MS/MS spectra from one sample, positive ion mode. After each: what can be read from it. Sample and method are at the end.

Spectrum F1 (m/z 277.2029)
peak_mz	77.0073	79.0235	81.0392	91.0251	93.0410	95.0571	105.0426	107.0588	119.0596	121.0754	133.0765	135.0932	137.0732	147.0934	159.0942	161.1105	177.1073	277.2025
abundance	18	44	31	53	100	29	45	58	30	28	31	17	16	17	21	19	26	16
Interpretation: By mass alone: 121.0754 C7H9N2+, 119.0596 C7H7N2+. RT 294 s.

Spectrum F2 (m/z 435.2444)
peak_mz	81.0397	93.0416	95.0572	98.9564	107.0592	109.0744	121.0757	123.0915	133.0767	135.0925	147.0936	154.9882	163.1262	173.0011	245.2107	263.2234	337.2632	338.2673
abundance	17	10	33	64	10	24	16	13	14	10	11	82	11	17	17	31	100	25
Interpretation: By mass alone: 123.0915 C7H11N2+, 121.0757 C7H9N2+. RT 305 s.

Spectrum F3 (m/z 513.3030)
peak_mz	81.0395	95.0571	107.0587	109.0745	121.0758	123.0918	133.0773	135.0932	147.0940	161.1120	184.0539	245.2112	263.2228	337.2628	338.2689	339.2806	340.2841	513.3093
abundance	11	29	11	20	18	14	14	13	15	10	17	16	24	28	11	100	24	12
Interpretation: By mass alone: 123.0918 C7H11N2+, 121.0758 C7H9N2+. RT 309 s.

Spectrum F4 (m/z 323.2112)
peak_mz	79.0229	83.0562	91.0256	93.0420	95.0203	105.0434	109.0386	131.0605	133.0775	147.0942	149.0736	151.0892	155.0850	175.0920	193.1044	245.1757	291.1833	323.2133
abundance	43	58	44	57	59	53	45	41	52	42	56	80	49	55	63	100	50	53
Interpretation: Neutral losses: CH4O to 291.1833. By mass alone: 155.0850 C12H11+, 131.0605 C8H7N2+. RT 282 s.

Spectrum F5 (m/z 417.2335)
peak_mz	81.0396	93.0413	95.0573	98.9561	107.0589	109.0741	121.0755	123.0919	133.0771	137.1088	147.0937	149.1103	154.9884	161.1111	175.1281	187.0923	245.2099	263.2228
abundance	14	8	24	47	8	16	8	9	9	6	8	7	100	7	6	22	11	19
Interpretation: By mass alone: 123.0919 C7H11N2+, 121.0755 C7H9N2+. RT 299 s.

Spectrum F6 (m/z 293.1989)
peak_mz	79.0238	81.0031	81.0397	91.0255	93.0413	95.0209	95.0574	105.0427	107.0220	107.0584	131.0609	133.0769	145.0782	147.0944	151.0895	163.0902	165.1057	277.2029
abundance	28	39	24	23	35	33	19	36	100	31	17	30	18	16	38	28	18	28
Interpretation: Not annotated. RT 314 s.

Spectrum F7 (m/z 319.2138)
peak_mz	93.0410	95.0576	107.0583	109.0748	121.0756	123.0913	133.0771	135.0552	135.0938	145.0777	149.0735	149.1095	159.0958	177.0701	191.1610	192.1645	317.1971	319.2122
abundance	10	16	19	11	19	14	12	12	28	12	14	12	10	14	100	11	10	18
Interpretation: By mass alone: 123.0913 C7H11N2+, 121.0756 C7H9N2+. RT 327 s.

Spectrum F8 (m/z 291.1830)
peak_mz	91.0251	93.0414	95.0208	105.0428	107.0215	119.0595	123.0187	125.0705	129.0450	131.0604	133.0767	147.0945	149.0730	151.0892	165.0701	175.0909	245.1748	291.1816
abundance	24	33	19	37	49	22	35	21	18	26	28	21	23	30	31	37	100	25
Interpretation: By mass alone: 131.0604 C8H7N2+, 129.0450 C8H5N2+, 123.0187 C5H3N2O2+, 119.0595 C7H7N2+. RT 279 s.

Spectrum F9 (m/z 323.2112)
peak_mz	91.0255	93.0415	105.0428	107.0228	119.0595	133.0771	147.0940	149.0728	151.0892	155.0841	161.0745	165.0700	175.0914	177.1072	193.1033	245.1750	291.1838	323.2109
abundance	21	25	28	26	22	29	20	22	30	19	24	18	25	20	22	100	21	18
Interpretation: Neutral losses: CH4O to 291.1838. By mass alone: 119.0595 C7H7N2+. RT 308 s.

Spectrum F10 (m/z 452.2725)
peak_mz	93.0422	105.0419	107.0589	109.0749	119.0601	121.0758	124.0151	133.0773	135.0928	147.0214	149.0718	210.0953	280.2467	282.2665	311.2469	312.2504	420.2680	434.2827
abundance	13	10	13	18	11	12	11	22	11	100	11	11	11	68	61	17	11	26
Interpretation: By mass alone: 121.0758 C7H9N2+, 119.0601 C7H7N2+. RT 282 s.

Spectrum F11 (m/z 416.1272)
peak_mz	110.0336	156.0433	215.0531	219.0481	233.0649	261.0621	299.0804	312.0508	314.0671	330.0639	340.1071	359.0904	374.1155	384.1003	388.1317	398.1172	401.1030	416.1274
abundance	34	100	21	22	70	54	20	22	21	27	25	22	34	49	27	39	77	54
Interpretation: Neutral losses: H2O to 398.1172, CO to 388.1317, CH4O to 384.1003, C2H2O to 374.1155. RT 279 s.

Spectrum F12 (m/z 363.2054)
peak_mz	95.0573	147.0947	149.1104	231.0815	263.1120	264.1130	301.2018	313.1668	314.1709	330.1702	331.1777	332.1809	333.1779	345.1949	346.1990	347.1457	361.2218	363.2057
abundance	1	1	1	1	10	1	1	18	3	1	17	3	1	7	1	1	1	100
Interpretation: Neutral losses: H2O to 345.1949, CH4O to 331.1777. RT 280 s.

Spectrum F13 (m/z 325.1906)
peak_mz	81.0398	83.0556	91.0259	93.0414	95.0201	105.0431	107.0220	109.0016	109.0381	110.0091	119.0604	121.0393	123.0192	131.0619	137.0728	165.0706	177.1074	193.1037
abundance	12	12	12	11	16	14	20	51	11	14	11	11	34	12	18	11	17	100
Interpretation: By mass alone: 165.0706 C13H9+, 119.0604 C7H7N2+. RT 271 s.

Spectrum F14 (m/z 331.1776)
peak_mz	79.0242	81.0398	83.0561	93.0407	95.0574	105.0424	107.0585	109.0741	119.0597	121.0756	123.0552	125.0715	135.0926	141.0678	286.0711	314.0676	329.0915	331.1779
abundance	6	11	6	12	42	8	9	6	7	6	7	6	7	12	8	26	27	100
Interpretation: By mass alone: 125.0715 C6H9N2O+, 121.0756 C7H9N2+, 119.0597 C7H7N2+. RT 277 s.

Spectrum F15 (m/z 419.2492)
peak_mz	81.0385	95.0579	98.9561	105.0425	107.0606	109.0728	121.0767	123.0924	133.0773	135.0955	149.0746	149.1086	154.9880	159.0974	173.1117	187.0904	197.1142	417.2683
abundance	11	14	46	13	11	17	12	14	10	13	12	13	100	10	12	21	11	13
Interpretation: By mass alone: 123.0924 C7H11N2+, 107.0606 C6H7N2+. RT 323 s.

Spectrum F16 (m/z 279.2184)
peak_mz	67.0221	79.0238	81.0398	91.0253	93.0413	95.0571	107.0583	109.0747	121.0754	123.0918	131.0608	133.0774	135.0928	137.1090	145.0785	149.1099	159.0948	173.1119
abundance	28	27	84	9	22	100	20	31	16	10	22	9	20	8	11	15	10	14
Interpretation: By mass alone: 123.0918 C7H11N2+, 121.0754 C7H9N2+. RT 303 s.

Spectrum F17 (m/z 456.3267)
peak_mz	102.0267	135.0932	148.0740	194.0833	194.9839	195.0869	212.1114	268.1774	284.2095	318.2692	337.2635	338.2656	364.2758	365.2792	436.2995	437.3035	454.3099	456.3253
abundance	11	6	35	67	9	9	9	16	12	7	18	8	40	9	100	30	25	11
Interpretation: Not annotated. RT 304 s.

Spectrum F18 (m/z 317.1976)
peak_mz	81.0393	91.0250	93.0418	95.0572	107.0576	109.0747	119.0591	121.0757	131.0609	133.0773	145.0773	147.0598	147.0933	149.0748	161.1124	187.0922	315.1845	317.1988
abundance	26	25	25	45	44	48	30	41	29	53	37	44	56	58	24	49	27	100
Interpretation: By mass alone: 121.0757 C7H9N2+. RT 313 s.

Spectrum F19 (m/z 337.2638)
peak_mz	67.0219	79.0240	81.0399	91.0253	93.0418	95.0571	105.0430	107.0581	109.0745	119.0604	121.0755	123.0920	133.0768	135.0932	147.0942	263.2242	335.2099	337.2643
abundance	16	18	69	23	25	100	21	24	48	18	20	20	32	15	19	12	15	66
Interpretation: By mass alone: 123.0920 C7H11N2+, 121.0755 C7H9N2+, 119.0604 C7H7N2+. RT 295 s.

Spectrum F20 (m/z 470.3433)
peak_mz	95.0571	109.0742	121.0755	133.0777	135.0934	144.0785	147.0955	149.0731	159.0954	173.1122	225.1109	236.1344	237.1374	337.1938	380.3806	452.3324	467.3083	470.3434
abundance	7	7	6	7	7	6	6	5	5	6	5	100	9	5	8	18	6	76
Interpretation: Neutral losses: H2O to 452.3324. By mass alone: 121.0755 C7H9N2+. RT 285 s.

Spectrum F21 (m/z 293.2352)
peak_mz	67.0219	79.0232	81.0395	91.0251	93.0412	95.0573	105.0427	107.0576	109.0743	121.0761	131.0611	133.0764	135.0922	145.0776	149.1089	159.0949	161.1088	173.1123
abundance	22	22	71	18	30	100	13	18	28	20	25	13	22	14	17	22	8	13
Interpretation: By mass alone: 133.0764 C8H9N2+, 121.0761 C7H9N2+. RT 335 s.

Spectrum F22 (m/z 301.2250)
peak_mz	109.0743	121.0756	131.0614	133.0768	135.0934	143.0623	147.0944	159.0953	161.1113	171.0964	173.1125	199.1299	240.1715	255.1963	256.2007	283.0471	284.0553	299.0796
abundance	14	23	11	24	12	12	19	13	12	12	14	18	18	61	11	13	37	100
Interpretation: By mass alone: 121.0756 C7H9N2+. RT 274 s.

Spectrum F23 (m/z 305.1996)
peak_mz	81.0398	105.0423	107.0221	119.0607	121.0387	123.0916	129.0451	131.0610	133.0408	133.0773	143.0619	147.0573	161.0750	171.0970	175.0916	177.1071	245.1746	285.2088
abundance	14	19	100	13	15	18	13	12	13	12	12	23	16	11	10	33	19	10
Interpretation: By mass alone: 129.0451 C8H5N2+, 123.0916 C7H11N2+, 119.0607 C7H7N2+. RT 311 s.

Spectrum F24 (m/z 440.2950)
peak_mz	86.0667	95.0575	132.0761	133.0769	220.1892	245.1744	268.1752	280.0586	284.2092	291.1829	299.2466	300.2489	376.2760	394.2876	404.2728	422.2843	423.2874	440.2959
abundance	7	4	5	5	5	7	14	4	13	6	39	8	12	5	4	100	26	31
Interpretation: Formula candidates: C23H42N3O3S+ (65% of fragment height). The first would be C23H41N3O3S as [M+H]+. Under C23H42N3O3S+: fragment formulas: 422.2843 C23H40N3O2S+, 404.2728 C23H38N3OS+, 394.2876 C22H40N3OS+, 299.2466 C20H31N2+, 133.0769 C8H9N2+, 132.0761 C4H10N3O2+. Neutral losses: H2O to 422.2843. RT 279 s.

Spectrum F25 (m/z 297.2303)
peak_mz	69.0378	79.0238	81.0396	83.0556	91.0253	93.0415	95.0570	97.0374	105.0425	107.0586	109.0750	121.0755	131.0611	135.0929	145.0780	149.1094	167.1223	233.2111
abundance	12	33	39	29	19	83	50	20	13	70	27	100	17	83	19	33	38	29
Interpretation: By mass alone: 121.0755 C7H9N2+. RT 326 s.

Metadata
Species: Cortinarius bolderensis
Instrument: impact HD
Extract: methanol
Setting: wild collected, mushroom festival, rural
Material: mushroom fruiting body tissue
Study: Mount Pisgah Mushrooms 2019 Samples
